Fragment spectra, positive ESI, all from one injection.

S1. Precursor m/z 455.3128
57.0706,3
71.0860,6 [C5H11+]
81.0535,3
81.8708,3
85.1019,4 [C6H13+]
92.0176,4
92.0229,11
104.0707,14
111.0440,3
146.0920,22
211.8340,3
238.9686,3
269.1700,3
301.1413,7 [C16H22NaO4+ (loss of C11H22)]
413.2658,100 [C24H38NaO4+ (loss of C3H6)]
414.2684,38
429.9436,4
455.3120,46 [precursor]
Result: Ion C27H44NaO4+, likely [M+Na]+ of C27H44O4; structure open. Likely class: Benzene and substituted derivatives. RT = 9.7 min.
Structure candidates for C27H44O4 [M+Na]+, most likely first: 1-O-hexadecyl 2-O-propan-2-yl benzene-1,2-dicarboxylate, CCCCCCCCCCCCCCCCOC(=O)c1ccccc1C(=O)OC(C)C: 0.09; 1-O-hexadecyl 4-O-propan-2-yl benzene-1,4-dicarboxylate, CCCCCCCCCCCCCCCCOC(=O)c1ccc(C(=O)OC(C)C)cc1: 0.06; none of these: 0.85

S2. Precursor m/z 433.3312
57.0706,48 [C4H9+]
59.0611,4
69.0708,4
71.0862,92 [C5H11+]
85.1017,78 [C6H13+]
86.1170,4
87.0445,4 [C4H7O2+]
89.0602,37
94.0779,5
116.9681,8
133.0861,20
139.0742,4
149.0232,100 [C8H5O3+]
157.0855,5 [C8H13O3+]
238.0871,6
239.0000,9
401.7739,4
415.2534,18
Result: Ion C27H45O4+, likely [M+H]+ of C27H44O4; structure open. RT = 9.8 min.
Structure candidates for C27H44O4 [M+H]+, most likely first: CC(C)CCCCCCCOC(=O)c1ccccc1C(=O)OCCCCCCC(C)C: 0.14; 2-O-decyl 1-O-nonyl benzene-1,2-dicarboxylate, CCCCCCCCCCOC(=O)c1ccccc1C(=O)OCCCCCCCCC: 0.09; none of these: 0.77

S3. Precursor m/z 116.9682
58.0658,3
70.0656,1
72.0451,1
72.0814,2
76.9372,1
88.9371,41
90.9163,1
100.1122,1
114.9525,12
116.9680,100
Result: Reads as inorganic or metal-containing ion. RT = 9.7 min

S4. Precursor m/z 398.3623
57.0706,14 [C4H9+]
58.0658,7 [C3H8N+]
71.0497,6 [C4H7O+]
71.0862,21 [C5H11+]
83.0862,5 [C6H11+]
85.1016,16 [C6H13+]
92.0237,4
102.0552,100 [C4H8NO2+]
110.9257,3
114.0549,20 [C5H8NO2+]
276.1579,3
282.3160,3
321.3314,4
338.3404,6
340.3194,19
342.3359,3
366.3361,12
398.3622,19 [precursor]
Result: Ion C24H48NO3+, likely [M+H]+ of C24H47NO3; structure open. RT = 9.7 min

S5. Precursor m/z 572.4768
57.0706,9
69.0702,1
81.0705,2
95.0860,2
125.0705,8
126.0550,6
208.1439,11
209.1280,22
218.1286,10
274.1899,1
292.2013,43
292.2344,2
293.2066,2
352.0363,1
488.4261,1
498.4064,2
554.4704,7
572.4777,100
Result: Fragments with one fitting formula: 126.0550 C6H8NO2+, 57.0706 C4H9+. No confident formula. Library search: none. RT = 9.8 min

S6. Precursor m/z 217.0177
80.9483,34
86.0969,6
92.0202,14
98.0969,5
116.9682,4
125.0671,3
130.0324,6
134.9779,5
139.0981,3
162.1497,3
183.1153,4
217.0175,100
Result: Reads as inorganic or metal-containing ion. This scan alone may not settle the call. RT = 9.7 min

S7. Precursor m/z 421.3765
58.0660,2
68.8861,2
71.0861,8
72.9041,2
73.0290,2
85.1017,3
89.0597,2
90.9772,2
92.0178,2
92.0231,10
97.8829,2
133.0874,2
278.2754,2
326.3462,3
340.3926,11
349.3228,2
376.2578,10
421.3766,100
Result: Fragments with one fitting formula: 89.0597 C4H9O2+, 85.1017 C6H13+, 73.0290 C3H5O2+, 71.0861 C5H11+. No confident formula. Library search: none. RT = 9.7 min

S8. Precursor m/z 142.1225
57.0706,1
58.0659,39 [C3H8N+ (loss of C5H8O)]
60.0451,5 [C2H6NO+ (loss of C6H10)]
67.0550,1
71.0608,7
72.0450,4
72.0815,1
83.0497,2
83.0860,5 [C6H11+ (loss of C2H5NO)]
84.0813,100 [C5H10N+ (loss of C3H6O)]
85.0846,5
92.0193,2
92.0241,1
98.9846,1
99.0807,2
100.1122,4 [C6H14N+ (loss of C2H2O)]
100.9369,2
142.1225,63 [precursor]
Result: Ion C8H16NO+, likely [M+H]+ of C8H15NO; structure open. RT = 9.7 min

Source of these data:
Sample origin: Homo sapiens
Mass spectrometer: Q-Exactive MS
Study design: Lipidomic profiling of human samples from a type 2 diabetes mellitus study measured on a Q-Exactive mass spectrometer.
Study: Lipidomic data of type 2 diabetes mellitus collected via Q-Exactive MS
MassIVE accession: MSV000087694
